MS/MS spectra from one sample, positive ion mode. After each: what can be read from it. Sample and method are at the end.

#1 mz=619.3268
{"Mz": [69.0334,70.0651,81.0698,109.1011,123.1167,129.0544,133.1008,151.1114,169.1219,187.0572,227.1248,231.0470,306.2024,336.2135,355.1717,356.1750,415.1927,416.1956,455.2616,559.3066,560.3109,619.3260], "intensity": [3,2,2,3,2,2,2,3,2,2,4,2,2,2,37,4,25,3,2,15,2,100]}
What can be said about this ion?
Neutral losses: C2H4O2 to 559.3066. Small ions: 151.1114 C10H15O+, 133.1008 C10H13+, 123.1167 C9H15+, 109.1011 C8H13+, 81.0698 C6H9+, 69.0334 C4H5O+. No formula scored well. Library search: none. Eluted at 320 s.

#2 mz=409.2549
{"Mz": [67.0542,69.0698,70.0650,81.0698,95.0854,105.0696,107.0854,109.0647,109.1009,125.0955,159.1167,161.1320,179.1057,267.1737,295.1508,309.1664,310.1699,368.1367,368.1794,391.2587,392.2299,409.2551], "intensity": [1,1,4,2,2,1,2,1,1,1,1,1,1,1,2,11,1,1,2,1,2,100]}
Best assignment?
Small ions: 161.1320 C12H17+, 159.1167 C12H15+, 125.0955 C8H13O+, 109.1009 C8H13+, 109.0647 C7H9O+, 107.0854 C8H11+, 105.0696 C8H9+, 95.0854 C7H11+, 81.0698 C6H9+, 70.0650 C4H8N+, 69.0698 C5H9+, 67.0542 C5H7+. Possible markers: 70.0650 (proline immonium). No formula scored well. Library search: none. Eluted at 322 s.

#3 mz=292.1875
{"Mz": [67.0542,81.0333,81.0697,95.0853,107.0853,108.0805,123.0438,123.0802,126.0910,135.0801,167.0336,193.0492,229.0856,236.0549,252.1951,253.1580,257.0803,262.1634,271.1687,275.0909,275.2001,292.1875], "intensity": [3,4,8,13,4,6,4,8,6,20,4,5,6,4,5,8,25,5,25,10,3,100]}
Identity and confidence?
Composition C15H27NNaO3+; not identified further. Another ion of the same compound would help confirm this. Eluted at 321 s.

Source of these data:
Study organism: Alternaria
Mass spectrometer: Q Exactive
Method: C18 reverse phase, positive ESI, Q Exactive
Extract: ethyl acetate
Time: 3 weeks
Material: fungal culture extract
Project: Chemical and Genetic Fungal Diversity
Repository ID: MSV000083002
